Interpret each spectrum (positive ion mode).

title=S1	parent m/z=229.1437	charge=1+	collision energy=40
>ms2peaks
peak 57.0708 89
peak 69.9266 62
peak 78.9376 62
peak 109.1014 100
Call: Tentative composition C12H21O4+. The spectrum may be mixed. tR 0.3 min.
Annotated peaks: 57.0708: C4H9+ | 109.1014: C8H13+

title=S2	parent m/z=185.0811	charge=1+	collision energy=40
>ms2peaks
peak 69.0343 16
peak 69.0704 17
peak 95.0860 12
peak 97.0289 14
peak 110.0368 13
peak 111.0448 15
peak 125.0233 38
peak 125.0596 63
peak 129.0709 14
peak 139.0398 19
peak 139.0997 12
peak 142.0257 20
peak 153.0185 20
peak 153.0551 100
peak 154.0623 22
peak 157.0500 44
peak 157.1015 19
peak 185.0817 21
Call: Ion C9H13O4+, likely [M+H]+ of C9H12O4; structure open. The spectrum may be mixed. tR 0.3 min.
Annotated peaks: 69.0343: C4H5O+ | 69.0704: C5H9+ | 95.0860: C7H11+ (C2H2O4 lost) | 97.0289: C5H5O2+ (C4H8O2 lost) | 110.0368: C6H6O2+• | 111.0448: C6H7O2+ (C3H6O2 lost) | 125.0233: C6H5O3+ (C3H8O lost) | 125.0596: C7H9O2+ (C2H4O2 lost) | 139.0398: C7H7O3+ (C2H6O lost) | 142.0257: C6H6O4+• | 153.0551: C8H9O3+ (CH4O lost) | 154.0623: C8H10O3+• | 157.0500: C7H9O4+ (C2H4 lost) | 185.0817: C9H13O4+ precursor

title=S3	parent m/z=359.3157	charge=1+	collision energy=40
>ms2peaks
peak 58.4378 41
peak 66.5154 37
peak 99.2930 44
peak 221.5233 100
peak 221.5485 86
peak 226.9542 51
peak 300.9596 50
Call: Tentative composition C21H43O4+. This ion alone may not settle the call. Much of the strong signal is not assigned to this ion. tR 0.3 min.

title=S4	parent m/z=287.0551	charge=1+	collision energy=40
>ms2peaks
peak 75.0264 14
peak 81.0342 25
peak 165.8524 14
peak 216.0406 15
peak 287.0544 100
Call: Tentative composition C15H11O6+. The spectrum may be mixed. tR 0.3 min.

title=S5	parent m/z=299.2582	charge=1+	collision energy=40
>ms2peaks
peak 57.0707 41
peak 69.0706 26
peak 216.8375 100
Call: The ion is C18H35O3+. The spectrum may be mixed. tR 0.4 min.

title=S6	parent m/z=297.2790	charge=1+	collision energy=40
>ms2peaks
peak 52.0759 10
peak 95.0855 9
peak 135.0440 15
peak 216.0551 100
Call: Tentative composition C19H37O2+. Much of the strong signal is not assigned to this ion. The spectrum may be mixed. tR 0.4 min.

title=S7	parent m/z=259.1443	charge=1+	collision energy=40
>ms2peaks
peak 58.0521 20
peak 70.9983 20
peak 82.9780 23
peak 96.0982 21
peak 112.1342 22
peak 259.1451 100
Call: Tentative composition C15H19N2O2+. This ion alone may not settle the call. The spectrum may be mixed. tR 0.4 min.

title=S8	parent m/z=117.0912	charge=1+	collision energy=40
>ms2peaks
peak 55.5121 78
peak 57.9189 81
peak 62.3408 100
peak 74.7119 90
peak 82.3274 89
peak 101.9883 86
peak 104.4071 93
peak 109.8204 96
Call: Tentative composition C6H13O2+. Possibly formed in the source. Much of the strong signal is not assigned to this ion. tR 0.4 min.

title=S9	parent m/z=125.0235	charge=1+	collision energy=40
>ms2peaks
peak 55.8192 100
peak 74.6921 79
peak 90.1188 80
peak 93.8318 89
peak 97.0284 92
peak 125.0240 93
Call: The ion is C6H5O3+. Possibly formed in the source. Much of the strong signal is not assigned to this ion. tR 0.4 min.

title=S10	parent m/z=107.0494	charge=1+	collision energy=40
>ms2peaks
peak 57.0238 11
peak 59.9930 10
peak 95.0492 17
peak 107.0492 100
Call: The ion is C7H7O+. This scan alone may not settle the call. tR 0.4 min.

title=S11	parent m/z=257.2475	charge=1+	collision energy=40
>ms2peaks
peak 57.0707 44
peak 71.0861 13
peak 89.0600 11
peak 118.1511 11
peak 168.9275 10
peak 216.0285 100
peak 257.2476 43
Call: Ion C16H33O2+, likely [M+H]+ of C16H32O2; structure open. tR 0.4 min.

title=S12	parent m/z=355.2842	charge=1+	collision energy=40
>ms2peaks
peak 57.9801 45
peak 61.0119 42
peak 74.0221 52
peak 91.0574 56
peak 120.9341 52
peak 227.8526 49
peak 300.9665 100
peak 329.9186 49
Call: The ion is C21H39O4+. This scan alone may not settle the call. Much of the strong signal is not assigned to this ion. tR 0.4 min.

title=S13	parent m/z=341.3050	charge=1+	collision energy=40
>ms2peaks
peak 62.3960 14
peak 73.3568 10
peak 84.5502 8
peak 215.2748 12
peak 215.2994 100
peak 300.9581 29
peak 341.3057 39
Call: The ion is C21H41O3+. This scan alone may not settle the call. Much of the strong signal is not assigned to this ion. tR 0.5 min.

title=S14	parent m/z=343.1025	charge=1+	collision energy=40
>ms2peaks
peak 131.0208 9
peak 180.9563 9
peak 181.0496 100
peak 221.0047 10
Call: Tentative composition C15H19O9+. tR 0.5 min.
Annotated peaks: 181.0496: C9H9O4+

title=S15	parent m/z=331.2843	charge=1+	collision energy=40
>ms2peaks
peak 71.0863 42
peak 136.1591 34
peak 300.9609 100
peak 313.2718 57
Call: Tentative composition C19H39O4+. Much of the strong signal is not assigned to this ion. tR 0.5 min.

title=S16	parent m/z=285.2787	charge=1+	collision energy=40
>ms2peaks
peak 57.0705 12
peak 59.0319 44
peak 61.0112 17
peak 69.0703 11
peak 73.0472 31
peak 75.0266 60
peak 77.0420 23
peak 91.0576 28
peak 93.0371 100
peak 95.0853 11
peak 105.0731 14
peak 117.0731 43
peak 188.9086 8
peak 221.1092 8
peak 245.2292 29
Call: By mass alone: 69.0703 C5H9+, 57.0705 C4H9+. Formula: undetermined. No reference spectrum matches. The spectrum may be mixed. tR 0.5 min.

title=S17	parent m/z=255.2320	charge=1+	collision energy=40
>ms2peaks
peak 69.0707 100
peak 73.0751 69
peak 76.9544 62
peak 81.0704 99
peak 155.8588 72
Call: Ion C16H31O2+, likely [M+H]+ of C16H30O2; structure open. Much of the strong signal is not assigned to this ion. The spectrum may be mixed. tR 0.5 min.

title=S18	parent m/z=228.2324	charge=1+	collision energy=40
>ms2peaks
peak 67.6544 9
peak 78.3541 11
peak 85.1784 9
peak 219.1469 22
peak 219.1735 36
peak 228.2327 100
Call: Tentative composition C14H30NO+. This scan alone may not settle the call. tR 0.5 min.

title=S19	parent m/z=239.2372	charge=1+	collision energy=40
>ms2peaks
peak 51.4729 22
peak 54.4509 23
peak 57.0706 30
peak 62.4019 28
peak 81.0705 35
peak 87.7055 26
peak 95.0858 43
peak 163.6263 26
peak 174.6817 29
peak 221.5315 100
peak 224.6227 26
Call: The ion is C16H31O+. Much of the strong signal is not assigned to this ion. The spectrum may be mixed. tR 0.5 min.

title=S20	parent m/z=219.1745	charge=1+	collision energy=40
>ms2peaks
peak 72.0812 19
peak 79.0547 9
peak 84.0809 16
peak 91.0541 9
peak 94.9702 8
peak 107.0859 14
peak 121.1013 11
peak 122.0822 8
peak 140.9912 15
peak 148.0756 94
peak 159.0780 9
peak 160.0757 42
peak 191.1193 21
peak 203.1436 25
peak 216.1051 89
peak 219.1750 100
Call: By mass alone: 121.1013 C9H13+, 107.0859 C8H11+, 91.0541 C7H7+, 79.0547 C6H7+. Formula: undetermined. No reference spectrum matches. The spectrum may be mixed. tR 0.5 min.

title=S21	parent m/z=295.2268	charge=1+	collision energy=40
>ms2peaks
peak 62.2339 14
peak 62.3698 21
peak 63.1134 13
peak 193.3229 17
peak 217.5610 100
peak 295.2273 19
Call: The ion is C18H31O3+. This scan alone may not settle the call. Much of the strong signal is not assigned to this ion. tR 0.5 min.

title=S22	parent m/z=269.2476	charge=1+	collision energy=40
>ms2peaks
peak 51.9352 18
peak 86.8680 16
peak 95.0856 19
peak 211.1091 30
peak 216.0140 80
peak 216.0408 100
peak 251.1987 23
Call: Tentative composition C17H33O2+. This scan alone may not settle the call. Much of the strong signal is not assigned to this ion. The spectrum may be mixed. tR 0.5 min.

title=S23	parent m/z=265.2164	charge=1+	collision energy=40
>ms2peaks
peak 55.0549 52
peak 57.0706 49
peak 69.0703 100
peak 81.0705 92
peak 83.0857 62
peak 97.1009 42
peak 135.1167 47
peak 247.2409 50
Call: [M+H]+ of C17H28O2; best candidate, uncertain: 3,7,11-Trimethyl-2,6,10-dodecatrienyl acetate, CC(=O)OCC=C(C)CCC=C(C)CCC=C(C)C. The spectrum may be mixed. tR 0.5 min.
Ranked candidates for C17H28O2 [M+H]+: 3,7,11-Trimethyl-2,6,10-dodecatrienyl acetate, CC(=O)OCC=C(C)CCC=C(C)CCC=C(C)C (59%) | other (41%)
Annotated peaks: 55.0549: C4H7+ | 57.0706: C4H9+ | 69.0703: C5H9+ | 81.0705: C6H9+ | 83.0857: C6H11+ | 97.1009: C7H13+ | 135.1167: C10H15+

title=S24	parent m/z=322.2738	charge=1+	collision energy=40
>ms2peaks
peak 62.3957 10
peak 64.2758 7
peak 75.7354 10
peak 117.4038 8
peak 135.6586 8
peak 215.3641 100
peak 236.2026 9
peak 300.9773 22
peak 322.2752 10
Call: The ion is C20H36NO2+. This scan alone may not settle the call. Much of the strong signal is not assigned to this ion. tR 0.5 min.

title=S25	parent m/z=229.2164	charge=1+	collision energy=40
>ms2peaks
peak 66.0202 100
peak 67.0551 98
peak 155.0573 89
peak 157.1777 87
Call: Ion C14H29O2+, likely [M+H]+ of C14H28O2; structure open. Much of the strong signal is not assigned to this ion. The spectrum may be mixed. tR 0.5 min.

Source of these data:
Sample origin: Triticum aestivum
Instrument: Thermo Q Exactive HF-X Orbitrap
Method: positive polarity, C18
Extract: 80% methanol
Material: grain
Strain: Zhoumai 22
Sample metadata: cultivar: ZM22; sample source: wheat grains
Title: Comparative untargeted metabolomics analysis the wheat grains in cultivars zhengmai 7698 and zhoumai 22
